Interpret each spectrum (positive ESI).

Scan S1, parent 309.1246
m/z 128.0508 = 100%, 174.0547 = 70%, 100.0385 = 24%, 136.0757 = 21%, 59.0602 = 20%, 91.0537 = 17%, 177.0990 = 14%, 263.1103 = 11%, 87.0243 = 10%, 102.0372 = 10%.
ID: [M+H]+ of C15H20N2O3S, probably benzylpenilloic acid, CC1(C)SC(CNC(=O)Cc2ccccc2)NC1C(=O)O. Retention time: 172 s.
Candidates for C15H20N2O3S [M+H]+, with the chance of each: benzylpenilloic acid, CC1(C)SC(CNC(=O)Cc2ccccc2)NC1C(=O)O 76%; not listed 24%

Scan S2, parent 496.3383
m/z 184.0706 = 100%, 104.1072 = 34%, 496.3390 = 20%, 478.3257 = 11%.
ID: Losses from the precursor: H2O to 478.3257. Ion formula C24H51NO7P+; adduct and structure open. Retention time: 172 s.

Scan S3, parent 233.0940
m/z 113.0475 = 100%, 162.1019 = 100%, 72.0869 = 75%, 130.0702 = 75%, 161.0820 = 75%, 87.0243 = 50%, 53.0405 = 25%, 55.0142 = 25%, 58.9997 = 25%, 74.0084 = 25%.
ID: Ion formula C9H17N2O3S+; adduct and structure open. A better scan would help confirm this. Retention time: 172 s.

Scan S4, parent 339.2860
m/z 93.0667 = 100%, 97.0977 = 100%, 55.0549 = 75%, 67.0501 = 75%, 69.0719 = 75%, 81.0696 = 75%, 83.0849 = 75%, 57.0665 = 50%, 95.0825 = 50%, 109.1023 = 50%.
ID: Best ion formula, uncertain: C21H39O3+. A better scan would help confirm this. Much of the strong signal is not assigned to this ion. Retention time: 173 s.

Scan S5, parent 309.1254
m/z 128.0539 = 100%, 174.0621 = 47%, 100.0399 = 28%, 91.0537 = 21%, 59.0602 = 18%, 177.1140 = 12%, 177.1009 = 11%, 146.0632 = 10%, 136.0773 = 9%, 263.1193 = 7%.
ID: [M+H]+ of C15H20N2O3S, probably benzylpenilloic acid, CC1(C)SC(CNC(=O)Cc2ccccc2)NC1C(=O)O. Class: Carboxylic acids and derivatives. Retention time: 173 s.
Candidates for C15H20N2O3S [M+H]+, with the chance of each: benzylpenilloic acid, CC1(C)SC(CNC(=O)Cc2ccccc2)NC1C(=O)O 76%; not listed 24%

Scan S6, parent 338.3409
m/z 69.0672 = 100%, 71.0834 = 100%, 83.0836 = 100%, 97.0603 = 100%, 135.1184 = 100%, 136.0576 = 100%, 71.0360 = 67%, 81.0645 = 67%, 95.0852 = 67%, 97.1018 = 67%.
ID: Ion formula C22H44NO+; adduct and structure open. Much of the strong signal is not assigned to this ion. Retention time: 174 s.

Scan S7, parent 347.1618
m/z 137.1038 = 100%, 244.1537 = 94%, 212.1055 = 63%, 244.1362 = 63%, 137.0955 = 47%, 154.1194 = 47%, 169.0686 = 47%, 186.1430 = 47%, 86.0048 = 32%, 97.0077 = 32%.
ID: Not annotated. Retention time: 174 s.

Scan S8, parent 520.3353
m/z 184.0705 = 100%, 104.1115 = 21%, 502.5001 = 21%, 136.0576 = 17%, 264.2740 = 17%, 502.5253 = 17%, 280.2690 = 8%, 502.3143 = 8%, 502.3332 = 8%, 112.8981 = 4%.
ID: Best ion formula, uncertain: C26H51NO7P+. A better scan would help confirm this. Retention time: 174 s.

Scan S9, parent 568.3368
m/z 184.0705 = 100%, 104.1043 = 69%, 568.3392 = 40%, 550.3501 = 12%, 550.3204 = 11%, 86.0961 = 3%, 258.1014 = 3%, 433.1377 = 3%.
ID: Ion formula C30H51NO7P+; adduct and structure open. A better scan would help confirm this. Retention time: 174 s.

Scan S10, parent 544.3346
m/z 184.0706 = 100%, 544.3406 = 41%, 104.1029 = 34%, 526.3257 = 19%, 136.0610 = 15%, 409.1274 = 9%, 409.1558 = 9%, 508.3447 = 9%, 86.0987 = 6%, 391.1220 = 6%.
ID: Losses from the precursor: H2O to 526.3257. Ion formula C28H51NO7P+; adduct and structure open. A better scan would help confirm this. Retention time: 174 s.

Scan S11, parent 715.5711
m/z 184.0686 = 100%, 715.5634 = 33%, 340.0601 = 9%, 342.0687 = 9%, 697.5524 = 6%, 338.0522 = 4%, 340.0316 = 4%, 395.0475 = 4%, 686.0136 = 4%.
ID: Best ion formula, uncertain: C40H80N2O6P+. The spectrum may be mixed. Retention time: 175 s.

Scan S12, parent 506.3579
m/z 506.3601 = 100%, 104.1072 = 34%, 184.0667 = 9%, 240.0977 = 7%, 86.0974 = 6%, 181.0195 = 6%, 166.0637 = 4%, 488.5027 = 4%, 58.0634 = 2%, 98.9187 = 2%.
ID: Probably LPC O-18:2, C26H52NO6P, as [M+H]+. A better scan would help confirm this. Retention time: 175 s.

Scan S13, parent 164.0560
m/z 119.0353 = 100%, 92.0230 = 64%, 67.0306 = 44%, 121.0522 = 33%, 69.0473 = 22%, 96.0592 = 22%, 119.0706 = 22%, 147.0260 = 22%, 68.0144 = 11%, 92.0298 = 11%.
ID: Losses from the precursor: CH3NO to 119.0353. [M+H]+ of C6H5N5O, probably Pterin, Nc1nc(O)c2nccnc2n1. Retention time: 176 s.
Candidates for C6H5N5O [M+H]+, with the chance of each: Pterin, Nc1nc(O)c2nccnc2n1 88%; 2-imino-8-methylpurin-6-one, CC1=NC2=NC(N)=NC(=O)C2=N1 3%; not listed 9%

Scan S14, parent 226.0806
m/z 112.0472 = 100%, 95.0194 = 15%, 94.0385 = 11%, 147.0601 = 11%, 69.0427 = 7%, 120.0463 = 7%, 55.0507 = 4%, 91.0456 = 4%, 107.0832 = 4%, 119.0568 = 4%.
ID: Losses from the precursor: C5H8O4 to 94.0385. Ion formula C9H12N3O4+; adduct and structure open. A better scan would help confirm this. Retention time: 176 s.

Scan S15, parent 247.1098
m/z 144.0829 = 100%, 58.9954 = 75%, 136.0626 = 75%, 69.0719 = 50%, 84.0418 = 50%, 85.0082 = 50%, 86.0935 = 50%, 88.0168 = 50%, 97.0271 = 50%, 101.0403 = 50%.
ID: Best ion formula, uncertain: C13H15N2O3+. Another ion of the same compound would help confirm this. Much of the strong signal is not assigned to this ion. Retention time: 176 s.

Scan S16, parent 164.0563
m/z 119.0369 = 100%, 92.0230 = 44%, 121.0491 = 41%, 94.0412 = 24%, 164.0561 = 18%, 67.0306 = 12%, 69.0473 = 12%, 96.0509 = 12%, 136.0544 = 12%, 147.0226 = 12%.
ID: [M+H]+ of C6H5N5O; best candidate, uncertain: Pterin, Nc1nc(O)c2nccnc2n1. Much of the strong signal is not assigned to this ion. Retention time: 176 s.

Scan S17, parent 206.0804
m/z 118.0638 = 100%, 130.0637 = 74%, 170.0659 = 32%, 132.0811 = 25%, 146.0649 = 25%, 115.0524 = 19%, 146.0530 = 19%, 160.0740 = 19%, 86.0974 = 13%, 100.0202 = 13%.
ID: Losses from the precursor: CH2O2 to 160.0740, C2H2O3 to 132.0811. [M+H]+ of C11H11NO3, probably Indolelactic acid, O=C(O)C(O)Cc1c[nH]c2ccccc12. Retention time: 176 s.
Candidates for C11H11NO3 [M+H]+, with the chance of each: Indolelactic acid, O=C(O)C(O)Cc1c[nH]c2ccccc12 86%; not listed 14%

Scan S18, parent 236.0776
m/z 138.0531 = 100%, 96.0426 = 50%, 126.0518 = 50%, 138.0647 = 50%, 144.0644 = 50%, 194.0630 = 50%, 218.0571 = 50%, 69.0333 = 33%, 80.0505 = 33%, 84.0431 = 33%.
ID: No annotation. Retention time: 176 s.

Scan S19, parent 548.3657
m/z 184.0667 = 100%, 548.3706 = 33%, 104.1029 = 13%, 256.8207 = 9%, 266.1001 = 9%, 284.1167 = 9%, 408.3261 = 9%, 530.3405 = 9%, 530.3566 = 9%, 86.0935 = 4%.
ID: Best ion formula, uncertain: C28H55NO7P+. A better scan would help confirm this. Much of the strong signal is not assigned to this ion. Retention time: 177 s.

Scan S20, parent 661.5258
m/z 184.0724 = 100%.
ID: Likely formula C36H73N2O6P ([M+H]+, ion C36H74N2O6P+). A better scan would help confirm this. Retention time: 177 s.

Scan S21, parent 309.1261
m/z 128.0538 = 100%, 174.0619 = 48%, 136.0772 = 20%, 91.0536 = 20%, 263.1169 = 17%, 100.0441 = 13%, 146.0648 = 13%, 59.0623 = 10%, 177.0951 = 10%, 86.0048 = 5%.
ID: [M+H]+ of C15H20N2O3S, probably benzylpenilloic acid, CC1(C)SC(CNC(=O)Cc2ccccc2)NC1C(=O)O. Class: Carboxylic acids and derivatives. Retention time: 177 s.
Candidates for C15H20N2O3S [M+H]+, with the chance of each: benzylpenilloic acid, CC1(C)SC(CNC(=O)Cc2ccccc2)NC1C(=O)O 76%; not listed 24%

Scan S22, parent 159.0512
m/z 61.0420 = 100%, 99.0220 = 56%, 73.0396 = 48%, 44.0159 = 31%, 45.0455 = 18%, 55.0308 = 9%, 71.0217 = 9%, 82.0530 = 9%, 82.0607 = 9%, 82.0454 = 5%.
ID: Ion formula C4H7N4O3+; adduct and structure open. A better scan would help confirm this. Much of the strong signal is not assigned to this ion. Retention time: 178 s.

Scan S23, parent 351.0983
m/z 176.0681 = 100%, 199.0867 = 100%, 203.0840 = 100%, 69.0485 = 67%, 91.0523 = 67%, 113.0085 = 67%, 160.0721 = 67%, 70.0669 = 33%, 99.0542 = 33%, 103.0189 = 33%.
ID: [M+H]+ of C16H18N2O5S; a weak lead is CC1(C)C(C(=O)O)N2C(=O)C(NC(=O)Cc3ccccc3)C2S1=O or something close to it. Retention time: 178 s.
Candidates for C16H18N2O5S [M+H]+, with the chance of each: CC1(C)C(C(=O)O)N2C(=O)C(NC(=O)Cc3ccccc3)C2S1=O 59%; not listed 41%

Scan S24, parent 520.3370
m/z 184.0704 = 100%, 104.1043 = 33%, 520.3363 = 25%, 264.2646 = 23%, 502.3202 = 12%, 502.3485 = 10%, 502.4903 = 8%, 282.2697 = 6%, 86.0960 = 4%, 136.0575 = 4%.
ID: Best ion formula, uncertain: C26H51NO7P+. A better scan would help confirm this. Retention time: 178 s.

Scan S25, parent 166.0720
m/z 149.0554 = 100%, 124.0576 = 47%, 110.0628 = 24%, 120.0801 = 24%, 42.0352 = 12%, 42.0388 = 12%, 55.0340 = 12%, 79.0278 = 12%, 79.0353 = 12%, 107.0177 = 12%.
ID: Ion formula C6H8N5O+; adduct and structure open. A better scan would help confirm this. Much of the strong signal is not assigned to this ion. Retention time: 178 s.

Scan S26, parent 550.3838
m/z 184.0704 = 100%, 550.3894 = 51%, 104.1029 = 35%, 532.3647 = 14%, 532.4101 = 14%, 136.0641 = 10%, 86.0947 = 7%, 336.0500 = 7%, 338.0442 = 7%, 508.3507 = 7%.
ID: Ion formula C28H57NO7P+; adduct and structure open. A better scan would help confirm this. Retention time: 178 s.

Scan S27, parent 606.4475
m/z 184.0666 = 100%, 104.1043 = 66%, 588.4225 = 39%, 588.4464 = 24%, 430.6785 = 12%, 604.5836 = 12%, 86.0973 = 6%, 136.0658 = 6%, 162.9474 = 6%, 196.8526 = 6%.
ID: Ion formula C32H65NO7P+; adduct and structure open. A better scan would help confirm this. Much of the strong signal is not assigned to this ion. Retention time: 179 s.

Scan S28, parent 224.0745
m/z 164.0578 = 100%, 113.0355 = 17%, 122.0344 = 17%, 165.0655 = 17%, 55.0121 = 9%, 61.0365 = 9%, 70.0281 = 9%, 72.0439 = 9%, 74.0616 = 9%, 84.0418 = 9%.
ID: Low-mass fragments fit 74.0616 C3H8NO+, 72.0439 C3H6NO+, 70.0281 C3H4NO+. Retention time: 179 s.

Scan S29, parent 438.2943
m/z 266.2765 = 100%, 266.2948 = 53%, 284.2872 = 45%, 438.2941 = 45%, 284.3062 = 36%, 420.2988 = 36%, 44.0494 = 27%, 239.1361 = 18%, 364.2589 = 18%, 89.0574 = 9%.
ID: Ion formula C21H45NO6P+; adduct and structure open. A better scan would help confirm this. Retention time: 179 s.

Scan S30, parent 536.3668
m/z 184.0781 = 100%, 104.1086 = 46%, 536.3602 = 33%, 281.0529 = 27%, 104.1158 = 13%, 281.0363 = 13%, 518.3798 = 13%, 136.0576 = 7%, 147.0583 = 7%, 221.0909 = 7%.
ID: Ion formula C27H55NO7P+; adduct and structure open. A better scan would help confirm this. Much of the strong signal is not assigned to this ion. Retention time: 179 s.

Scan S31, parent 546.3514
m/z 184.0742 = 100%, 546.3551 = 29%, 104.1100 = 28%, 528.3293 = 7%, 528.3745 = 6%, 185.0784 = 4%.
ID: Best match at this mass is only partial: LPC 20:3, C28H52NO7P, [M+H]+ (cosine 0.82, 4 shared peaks). Retention time: 179 s.

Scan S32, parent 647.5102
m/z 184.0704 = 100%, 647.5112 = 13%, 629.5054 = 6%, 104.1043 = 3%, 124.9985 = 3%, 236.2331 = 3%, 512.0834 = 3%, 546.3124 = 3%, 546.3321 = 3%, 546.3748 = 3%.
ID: Best ion formula, uncertain: C35H72N2O6P+. Retention time: 179 s.

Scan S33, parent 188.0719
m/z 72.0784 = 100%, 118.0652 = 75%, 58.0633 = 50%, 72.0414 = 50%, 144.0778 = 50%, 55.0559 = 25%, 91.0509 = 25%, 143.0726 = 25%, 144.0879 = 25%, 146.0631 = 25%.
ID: Best ion formula, uncertain: C11H10NO2+. A better scan would help confirm this. Much of the strong signal is not assigned to this ion. Retention time: 180 s.

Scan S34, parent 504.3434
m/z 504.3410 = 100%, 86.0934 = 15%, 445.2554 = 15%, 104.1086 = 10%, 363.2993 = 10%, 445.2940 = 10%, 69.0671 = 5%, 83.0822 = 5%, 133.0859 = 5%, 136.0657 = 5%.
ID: Best ion formula, uncertain: C24H52NNaO6P+. A better scan would help confirm this. Retention time: 180 s.

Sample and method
Organism: Homo sapiens
Acquired on: ABI Sciex 6600 TripleTOF
Strain: PLC/PRF/5 (PLC) hepatocellular carcinoma cell line
Genotype: circLARP2 knockout
Material: Cultured cells
This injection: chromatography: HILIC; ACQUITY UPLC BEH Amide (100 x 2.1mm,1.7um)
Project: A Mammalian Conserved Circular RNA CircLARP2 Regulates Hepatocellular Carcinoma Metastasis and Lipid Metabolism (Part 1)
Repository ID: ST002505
